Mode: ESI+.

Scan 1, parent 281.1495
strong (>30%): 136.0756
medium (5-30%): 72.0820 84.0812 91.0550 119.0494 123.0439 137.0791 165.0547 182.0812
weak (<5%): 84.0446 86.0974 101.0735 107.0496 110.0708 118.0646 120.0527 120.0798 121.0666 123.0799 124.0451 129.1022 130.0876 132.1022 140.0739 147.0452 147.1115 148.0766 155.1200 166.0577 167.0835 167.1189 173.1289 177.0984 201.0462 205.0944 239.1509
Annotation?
Likely formula C14H20N2O4 ([M+H]+, ion C14H21N2O4+). Class: Carboxylic acids and derivatives. Confidence 0.97. Retention 0.6 min.
Peak assignments: m/z 182.0812 C9H12NO3+ | m/z 165.0547 C9H9O3+ | m/z 136.0756 C8H10NO+ | m/z 123.0439 C7H7O2+ | m/z 119.0494 C8H7O+ | m/z 91.0550 C7H7+ | m/z 84.0812 C5H10N+
Possible structures for C14H20N2O4 [M+H]+ (probability): Val-Tyr, CC(C)C(N)C(=O)NC(Cc1ccc(O)cc1)C(=O)O 0.30 | CCCC(N)C(=O)NC(Cc1ccc(O)cc1)C(=O)O 0.04 | not listed 0.66

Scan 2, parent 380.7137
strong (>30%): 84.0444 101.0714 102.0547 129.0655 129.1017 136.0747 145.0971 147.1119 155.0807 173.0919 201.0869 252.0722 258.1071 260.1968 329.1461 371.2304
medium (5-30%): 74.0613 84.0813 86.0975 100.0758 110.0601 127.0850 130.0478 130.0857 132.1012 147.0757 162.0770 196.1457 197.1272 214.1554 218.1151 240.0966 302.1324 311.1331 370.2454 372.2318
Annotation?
By mass alone: 173.0919 C7H13N2O3+, 162.0770 C7H8N5+, 147.1119 C6H15N2O2+, 147.0757 C5H11N2O3+, 145.0971 C6H13N2O2+, 129.0655 C5H9N2O2+, 110.0601 C6H8NO+, 102.0547 C4H8NO2+, 101.0714 C4H9N2O+, 100.0758 C5H10NO+, 84.0813 C5H10N+, 84.0444 C4H6NO+. Formula: undetermined. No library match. Retention 0.6 min.

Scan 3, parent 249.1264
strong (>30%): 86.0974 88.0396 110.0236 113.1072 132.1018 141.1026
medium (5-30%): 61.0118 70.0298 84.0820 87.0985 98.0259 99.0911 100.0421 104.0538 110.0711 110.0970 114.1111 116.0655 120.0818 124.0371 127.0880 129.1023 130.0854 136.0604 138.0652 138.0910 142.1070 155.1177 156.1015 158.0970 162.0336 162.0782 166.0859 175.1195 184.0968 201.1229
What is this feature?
Tentative composition C10H21N2O3S+. Class: Carboxylic acids and derivatives. Confidence 0.60. Retention 0.7 min.
Peak assignments: m/z 201.1229 C9H17N2O3+ | m/z 184.0968 C9H14NO3+ | m/z 166.0859 C9H12NO2+ | m/z 156.1015 C8H14NO2+ | m/z 155.1177 C8H15N2O+ | m/z 141.1026 C7H13N2O+ | m/z 138.0910 C8H12NO+ | m/z 132.1018 C6H14NO2+ | m/z 130.0854 C6H12NO2+ | m/z 113.1072 C6H13N2+ | m/z 110.0970 C7H12N+ | m/z 110.0236 C5H4NO2+ | m/z 99.0911 C5H11N2+ | m/z 88.0396 C3H6NO2+

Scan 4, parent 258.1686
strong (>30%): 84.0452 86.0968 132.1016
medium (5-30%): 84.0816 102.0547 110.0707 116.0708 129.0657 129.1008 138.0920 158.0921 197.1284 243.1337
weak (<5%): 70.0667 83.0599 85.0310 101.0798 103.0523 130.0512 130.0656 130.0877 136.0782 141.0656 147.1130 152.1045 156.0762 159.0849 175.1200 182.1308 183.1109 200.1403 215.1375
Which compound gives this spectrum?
Tentative composition C13H24NO4+. The call may need more than this one scan. Confidence 0.68. Retention 0.7 min.
Peak assignments: m/z 132.1016 C6H14NO2+ | m/z 116.0708 C5H10NO2+ | m/z 102.0547 C4H8NO2+ | m/z 86.0968 C5H12N+ | m/z 84.0816 C5H10N+
Possible structures for C13H23NO4 [M+H]+ (probability): 4-oxo-4-(2,2,6,6-tetramethylpiperidin-4-yl)oxybutanoic acid, CC1(C)CC(OC(=O)CCC(=O)O)CC(C)(C)N1 0.26 | not listed 0.74

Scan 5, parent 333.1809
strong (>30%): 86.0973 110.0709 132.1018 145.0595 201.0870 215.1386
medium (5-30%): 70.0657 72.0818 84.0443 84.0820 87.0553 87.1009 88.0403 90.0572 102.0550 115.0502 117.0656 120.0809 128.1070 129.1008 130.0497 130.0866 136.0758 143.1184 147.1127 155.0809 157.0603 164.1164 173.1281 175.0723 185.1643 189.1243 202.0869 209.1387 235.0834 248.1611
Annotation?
By mass alone: 173.1281 C8H17N2O2+, 157.0603 C6H9N2O3+, 147.1127 C6H15N2O2+, 143.1184 C7H15N2O+, 136.0758 C8H10NO+, 132.1018 C6H14NO2+, 130.0866 C6H12NO2+, 130.0497 C5H8NO3+, 128.1070 C7H14NO+, 117.0656 C4H9N2O2+, 115.0502 C4H7N2O2+, 110.0709 C5H8N3+, 102.0550 C4H8NO2+, 87.0553 C3H7N2O+, 84.0443 C4H6NO+, 70.0657 C4H8N+. Formula: undetermined. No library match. Retention 0.8 min.

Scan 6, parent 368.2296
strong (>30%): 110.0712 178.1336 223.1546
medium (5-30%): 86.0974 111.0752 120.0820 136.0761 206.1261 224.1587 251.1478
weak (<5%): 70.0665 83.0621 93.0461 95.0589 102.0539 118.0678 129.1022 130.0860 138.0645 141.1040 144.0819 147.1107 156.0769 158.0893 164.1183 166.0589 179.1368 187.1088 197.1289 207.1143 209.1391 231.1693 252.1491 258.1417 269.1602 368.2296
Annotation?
Tentatively CC(C)CC(NC(=O)C(N)Cc1cnc[nH]1)C(=O)NC(C(=O)O)C(C)C or a related isomer (C17H29N5O4, [M+H]+). Confidence 0.51. Retention 0.8 min.
Peak assignments: m/z 368.2296 C17H30N5O4+ precursor | m/z 223.1546 C11H19N4O+ | m/z 178.1336 C10H16N3+ | m/z 136.0761 C8H10NO+ | m/z 110.0712 C5H8N3+

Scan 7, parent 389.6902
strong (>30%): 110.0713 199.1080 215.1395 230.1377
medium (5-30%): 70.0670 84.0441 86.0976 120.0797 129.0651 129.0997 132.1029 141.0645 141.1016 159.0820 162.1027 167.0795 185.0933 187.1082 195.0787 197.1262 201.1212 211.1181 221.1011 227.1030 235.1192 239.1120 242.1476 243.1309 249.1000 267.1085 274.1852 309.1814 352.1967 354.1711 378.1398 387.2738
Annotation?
By mass alone: 129.0651 C5H9N2O2+, 84.0441 C4H6NO+. Formula: undetermined. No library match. Retention 0.8 min.

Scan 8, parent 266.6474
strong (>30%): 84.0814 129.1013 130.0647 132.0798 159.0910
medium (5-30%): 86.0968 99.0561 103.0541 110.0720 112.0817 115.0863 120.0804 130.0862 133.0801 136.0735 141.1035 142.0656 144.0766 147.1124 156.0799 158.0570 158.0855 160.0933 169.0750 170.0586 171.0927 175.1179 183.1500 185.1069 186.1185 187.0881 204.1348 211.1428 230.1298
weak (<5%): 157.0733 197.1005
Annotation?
Formula: undetermined. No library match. Retention 0.9 min.

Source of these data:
Organism: Mus musculus
MS platform: impact
This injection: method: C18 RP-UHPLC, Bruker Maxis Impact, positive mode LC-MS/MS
